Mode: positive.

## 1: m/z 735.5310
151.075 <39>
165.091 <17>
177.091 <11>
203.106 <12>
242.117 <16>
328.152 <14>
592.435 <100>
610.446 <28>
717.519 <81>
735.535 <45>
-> Precursor loses H2O to 717.519. Small ions: 151.075 C9H11O2+. No formula scored well. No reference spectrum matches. Retention 12.7 min.

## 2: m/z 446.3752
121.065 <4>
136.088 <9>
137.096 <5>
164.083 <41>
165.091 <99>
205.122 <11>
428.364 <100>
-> Precursor loses H2O to 428.364. Tentative formulas, best first: C27H48N3O2+ (score 0.19, explains 94%); C25H53NO3P+ (score 0.15, explains 97%). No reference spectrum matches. Retention 12.7 min.

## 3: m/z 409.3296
81.070 <38> <C6H9+>
83.086 <8> <C6H11+>
93.070 <14> <C7H9+>
95.085 <35> <C7H11+>
107.086 <7> <C8H11+>
109.101 <17> <C8H13+>
121.101 <14>
123.116 <8>
135.117 <11>
409.329 <100> <precursor>
-> Tentatively the lipid MG 22:3 (C25H44O4, [M+H]+). (p = 0.67). Retention 12.7 min.

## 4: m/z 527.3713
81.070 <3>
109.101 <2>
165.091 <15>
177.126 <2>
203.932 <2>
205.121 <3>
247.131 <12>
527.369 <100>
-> Small ions: 165.091 C10H13O2+, 109.101 C8H13+, 81.070 C6H9+. No formula scored well. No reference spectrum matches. Retention 12.8 min.

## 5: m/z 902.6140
107.085 <11> <C8H11+>
121.101 <10>
133.101 <10>
135.117 <10>
215.179 <11> <C16H23+>
236.092 <12> <C12H14NO4+>
321.257 <14> <C24H33+>
339.268 <23> <C24H35O+>
357.278 <10> <C24H37O2+>
492.310 <100> <C31H42NO4+>
-> Best ion formula, uncertain: C55H84NO9+. (p = 0.55). Retention 12.8 min.

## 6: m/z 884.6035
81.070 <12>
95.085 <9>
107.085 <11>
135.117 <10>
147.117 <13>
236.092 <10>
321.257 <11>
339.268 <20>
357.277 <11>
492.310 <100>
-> Small ions: 147.117 C11H15+, 107.085 C8H11+, 95.085 C7H11+, 81.070 C6H9+. No formula scored well. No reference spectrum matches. Retention 12.8 min.

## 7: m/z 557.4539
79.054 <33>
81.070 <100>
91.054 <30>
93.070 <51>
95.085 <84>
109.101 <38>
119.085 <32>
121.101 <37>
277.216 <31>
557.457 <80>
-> Tentative formulas, best first: C31H61N2O6+ (score 0.52, explains 96%). If right, neutral C31H60N2O6, [M+H]+. Assuming C31H61N2O6+: fragment formulas: 277.216 C18H29O2+, 119.085 C9H11+, 109.101 C8H13+, 95.085 C7H11+, 93.070 C7H9+, 91.054 C7H7+, 81.070 C6H9+, 79.054 C6H7+. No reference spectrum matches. Retention 12.8 min.

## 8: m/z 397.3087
81.070 <14> <C6H9+>
95.085 <15> <C7H11+>
107.085 <11> <C8H11+>
109.101 <10> <C8H13+>
119.086 <14> <C9H11+>
145.101 <17> <C11H13+>
159.116 <13> <C12H15+>
173.108 <11>
379.312 <26>
397.311 <100> <precursor>
-> Best ion formula, uncertain: C27H41O2+. Another ion of the same compound would help confirm this. (p = 0.82). Retention 12.8 min.

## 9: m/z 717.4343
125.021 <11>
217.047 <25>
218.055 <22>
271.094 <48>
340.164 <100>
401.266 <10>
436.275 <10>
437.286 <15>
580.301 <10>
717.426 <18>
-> Tentative formulas, best first: C42H62NaO8+ (score 0.11, explains 93%). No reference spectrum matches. Retention 12.9 min.

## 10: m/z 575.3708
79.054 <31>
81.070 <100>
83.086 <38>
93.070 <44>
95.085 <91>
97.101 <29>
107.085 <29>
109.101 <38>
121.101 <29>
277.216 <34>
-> Small ions: 109.101 C8H13+, 107.085 C8H11+, 97.101 C7H13+, 95.085 C7H11+, 93.070 C7H9+, 83.086 C6H11+, 81.070 C6H9+, 79.054 C6H7+. Tentative formulas, best first: C30H56O8P+ (score 0.46, explains 96%). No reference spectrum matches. Retention 12.9 min.

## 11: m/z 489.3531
79.054 <3>
81.070 <6> <C6H9+>
95.085 <4> <C7H11+>
247.167 <9> <C14H24NaO2+>
265.177 <100> <C14H26NaO3+>
307.166 <10>
353.172 <9>
429.296 <11> <C25H42NaO4+ loss of C3H8O>
-> Likely formula C28H50O5 ([M+Na]+, ion C28H50NaO5+). (p = 0.82). Retention 12.9 min.
Chance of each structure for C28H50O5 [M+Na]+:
  COC(C=CCCCCCCCCCC=O)OC(C=CCCCCCCCCCC=O)OC: 5%
  11-(11-oxo-1-propoxyundec-2-enoxy)-11-propoxyundec-9-enal, CCCOC(C=CCCCCCCCC=O)OC(C=CCCCCCCCC=O)OCCC: 5%
  3-(3-hydroxytetradec-2-enoyloxy)tetradec-2-enoic acid, CCCCCCCCCCCC(O)=CC(=O)OC(=CC(=O)O)CCCCCCCCCCC: 5%
  something else: 85%

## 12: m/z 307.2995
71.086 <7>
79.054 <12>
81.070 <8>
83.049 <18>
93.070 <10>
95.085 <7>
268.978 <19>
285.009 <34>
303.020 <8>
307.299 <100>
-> Small ions: 95.085 C7H11+, 93.070 C7H9+, 83.049 C5H7O+, 81.070 C6H9+, 79.054 C6H7+, 71.086 C5H11+. No formula scored well. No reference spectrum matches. Retention 12.9 min.

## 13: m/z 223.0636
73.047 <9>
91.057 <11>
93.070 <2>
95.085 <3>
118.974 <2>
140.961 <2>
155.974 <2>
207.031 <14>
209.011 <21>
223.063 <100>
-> Small ions: 95.085 C7H11+, 93.070 C7H9+. No formula scored well. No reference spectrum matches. Retention 13.0 min.

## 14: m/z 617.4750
81.033 <1> <C5H5O+>
81.070 <1> <C6H9+>
335.184 <3> <C17H28NaO5+>
337.234 <13> <C18H34NaO4+>
337.270 <1>
339.251 <10> <C18H36NaO4+>
456.008 <2>
553.185 <1>
599.479 <1>
617.476 <100> <precursor>
-> Best ion formula, uncertain: C36H66NaO6+. (p = 0.60). Retention 13.0 min.

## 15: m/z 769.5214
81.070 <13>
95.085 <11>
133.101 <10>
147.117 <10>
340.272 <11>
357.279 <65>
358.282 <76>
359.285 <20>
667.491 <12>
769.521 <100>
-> Small ions: 147.117 C11H15+, 95.085 C7H11+, 81.070 C6H9+. No formula scored well. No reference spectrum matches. Retention 13.1 min.

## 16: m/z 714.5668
76.039 <20> <C2H6NO2+>
95.086 <13> <C7H11+>
109.101 <11> <C8H13+>
135.117 <13>
158.081 <12> <C7H12NO3+>
201.164 <22> <C15H21+>
215.179 <18> <C16H23+>
321.257 <12> <C24H33+>
339.268 <26> <C24H35O+>
414.300 <100> <C26H40NO3+>
-> Likely formula C44H75NO6 ([M+H]+, ion C44H76NO6+). Likely class: Steroids and steroid derivatives. (p = 0.80). Retention 13.2 min.
Chance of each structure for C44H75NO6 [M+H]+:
  CCCCCCCCC=CCCCCCCCC(=O)OC1CCC2(C)C(CCC3C2CC(O)C2(C)C(C(C)CCC(=O)NCC(=O)O)CCC32)C1 (in silico): 12%
  CCCCCCCCC=CCCCCCCCC(=O)OC1CC2CC(O)CCC2(C)C2CCC3(C)C(C(C)CCC(=O)NCC(=O)O)CCC3C12 (in silico): 4%
  something else: 84%

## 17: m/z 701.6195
81.070 <19> <C6H9+>
91.054 <17> <C7H7+>
95.085 <18> <C7H11+>
105.070 <97> <C8H9+>
117.070 <51> <C9H9+>
131.086 <61> <C10H11+>
145.101 <14> <C11H13+>
384.326 <100> <C26H42NO+>
401.353 <86> <C26H45N2O+>
665.597 <72> <C44H77N2O2+ loss of 2 H2O>
-> Best ion formula, uncertain: C44H81N2O4+. (p = 0.67). Retention 13.2 min.
Chance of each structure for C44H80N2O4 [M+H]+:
  CCCCCCC(O)CCCCCCCCCCC(=O)NCc1cccc(CNC(=O)CCCCCCCCCCC(O)CCCCCC)c1: 32%
  something else: 68%

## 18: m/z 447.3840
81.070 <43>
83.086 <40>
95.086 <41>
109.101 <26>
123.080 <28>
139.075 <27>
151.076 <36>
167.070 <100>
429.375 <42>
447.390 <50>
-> Small ions: 151.076 C9H11O2+, 123.080 C8H11O+, 109.101 C8H13+, 95.086 C7H11+, 83.086 C6H11+, 81.070 C6H9+. No formula scored well. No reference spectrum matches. Retention 13.2 min.

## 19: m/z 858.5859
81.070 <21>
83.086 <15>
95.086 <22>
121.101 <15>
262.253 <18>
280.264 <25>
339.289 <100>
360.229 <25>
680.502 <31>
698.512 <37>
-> Small ions: 95.086 C7H11+, 83.086 C6H11+, 81.070 C6H9+. No formula scored well. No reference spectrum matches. Retention 13.2 min.

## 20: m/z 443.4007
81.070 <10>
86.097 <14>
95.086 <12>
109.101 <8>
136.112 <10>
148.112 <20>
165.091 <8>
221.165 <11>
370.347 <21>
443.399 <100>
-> Small ions: 148.112 C10H14N+, 136.112 C9H14N+, 109.101 C8H13+, 95.086 C7H11+, 86.097 C5H12N+, 81.070 C6H9+. Commonly read as 86.097 (leucine or isoleucine immonium), though other structures fit. Tentative formulas, best first: C29H51N2O+ (score 0.21, explains 91%). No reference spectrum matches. Retention 13.3 min.

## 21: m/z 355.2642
95.086 <14> <C7H11+>
105.070 <14> <C8H9+>
145.101 <16> <C11H13+>
147.117 <11> <C11H15+>
159.117 <11> <C12H15+>
213.163 <13> <C16H21+>
218.869 <15>
245.153 <11> <C16H21O2+>
308.900 <35>
355.263 <100> <precursor>
-> Composition C24H35O2+; not identified further. Likely class: Steroids and steroid derivatives. (p = 0.99). Retention 13.3 min.

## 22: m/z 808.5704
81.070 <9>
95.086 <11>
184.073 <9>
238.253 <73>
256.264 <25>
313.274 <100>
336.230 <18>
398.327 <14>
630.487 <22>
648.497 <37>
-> Small ions: 95.086 C7H11+, 81.070 C6H9+. No formula scored well. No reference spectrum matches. Retention 13.4 min.

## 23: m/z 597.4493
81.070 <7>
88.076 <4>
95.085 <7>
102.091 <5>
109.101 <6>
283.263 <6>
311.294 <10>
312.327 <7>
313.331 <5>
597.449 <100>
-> Small ions: 109.101 C8H13+, 102.091 C5H12NO+, 95.085 C7H11+, 88.076 C4H10NO+, 81.070 C6H9+. No formula scored well. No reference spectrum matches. Retention 13.4 min.

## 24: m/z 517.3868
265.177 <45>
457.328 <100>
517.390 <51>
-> Tentative formulas, best first: C30H54NaO5+ (score 0.10, explains 94%). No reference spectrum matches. Retention 13.4 min.

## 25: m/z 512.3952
81.070 <20> <C6H9+>
83.086 <16> <C6H11+>
88.076 <20>
95.085 <24> <C7H11+>
102.091 <18>
109.101 <14> <C8H13+>
127.039 <20> <C6H7O3+>
256.263 <100> <C16H34NO+>
283.263 <96> <C18H35O2+>
417.336 <28> <C27H45O3+ loss of C2H9NO3>
-> Best ion formula, uncertain: C29H54NO6+. (p = 0.89). Retention 13.5 min.

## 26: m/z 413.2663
81.070 <4> <C6H9+>
95.086 <4> <C7H11+>
109.101 <4> <C8H13+>
123.117 <4>
145.101 <4> <C11H13+>
159.116 <6> <C12H15+>
189.016 <5> <C8H6NaO4+>
301.140 <15> <C16H22NaO4+>
395.370 <10>
413.265 <100> <precursor>
-> Best ion formula, uncertain: C24H38NaO4+. (p = 0.75). Retention 13.5 min.

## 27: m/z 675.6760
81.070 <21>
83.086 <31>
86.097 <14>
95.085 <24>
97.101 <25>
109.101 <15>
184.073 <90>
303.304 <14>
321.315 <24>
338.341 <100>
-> Possibly a dimer of the ion at 338.341. Small ions: 109.101 C8H13+, 97.101 C7H13+, 95.085 C7H11+, 86.097 C5H12N+, 83.086 C6H11+, 81.070 C6H9+. No formula scored well. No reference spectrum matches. Retention 13.5 min.

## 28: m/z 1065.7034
82.065 <8> <C5H8N+>
126.055 <9> <C6H8NO2+>
138.055 <29> <C7H8NO2+>
186.076 <8> <C8H12NO4+>
204.086 <26> <C8H14NO5+>
252.268 <8> <C17H34N+>
264.268 <100> <C18H34N+>
282.279 <7> <C18H36NO+>
502.498 <6> <C34H64NO+>
520.508 <22>
-> Tentatively CCCCCCCCCCCCCC=CC(O)C(COC1OC(CO)C(OC2OC(CO)C(O)C(OC3OC(CO)C(O)C(O)C3NC(C)=O)C2O)C(O)C1O)NC(=O)CCCCCCCCCCCCCCC or a related isomer (C54H100N2O18, [M+H]+). Likely class: Sphingolipids. (p = 0.52). Retention 13.5 min.
Chance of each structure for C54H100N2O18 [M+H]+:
  CCCCCCCCCCCCCC=CC(O)C(COC1OC(CO)C(OC2OC(CO)C(O)C(OC3OC(CO)C(O)C(O)C3NC(C)=O)C2O)C(O)C1O)NC(=O)CCCCCCCCCCCCCCC: 18%
  GA2 d18:1/16:0, CCCCCCCCCCCCCC=CC(O)C(COC1OC(CO)C(OC2OC(CO)C(OC3OC(CO)C(O)C(O)C3NC(C)=O)C(O)C2O)C(O)C1O)NC(=O)CCCCCCCCCCCCCCC: 17%
  something else: 65%

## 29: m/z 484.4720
70.066 <9> <C4H8N+>
85.029 <9> <C4H5O2+>
88.076 <15> <C4H10NO+>
102.091 <12> <C5H12NO+>
146.060 <10>
228.232 <45> <C14H30NO+>
255.231 <24> <C16H31O2+>
256.264 <20> <C16H34NO+>
283.263 <55> <C18H35O2+>
484.473 <100> <precursor>
-> Best ion formula, uncertain: C30H62NO3+. (p = 0.75). Retention 13.5 min.

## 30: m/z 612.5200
71.086 <21> <C5H11+>
81.070 <41> <C6H9+>
93.070 <36> <C7H9+>
95.085 <40> <C7H11+>
97.101 <30> <C7H13+>
109.101 <29> <C8H13+>
121.101 <28>
189.112 <22> <C9H17O4+>
277.217 <100> <C18H29O2+>
295.227 <59> <C18H31O3+>
-> Likely formula C36H66O6 ([M+NH4]+, ion C36H70NO6+). (p = 0.87). Retention 13.5 min.

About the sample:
Listed for the study as a whole: Homo sapiens, Solanum lycopersicum
Acquired on: Q Exactive
Study design: Benchmark dataset of mixtures of four extracts (human serum reference material, two human fecal samples, tomato seedling) combined at defined ratios. Runs were acquired on a Q Exactive under three chromatographic conditions to test ordination methods on gradients of sample proportions.
Sample metadata: extract: 70/30 methanol/water, SPE; group: mixture percent fecal 1_fecal 2_tomato_serum: 100_0_0_0; material: human fecal extract; method: C18 chromatography, positive mode, Q Exactive
Study: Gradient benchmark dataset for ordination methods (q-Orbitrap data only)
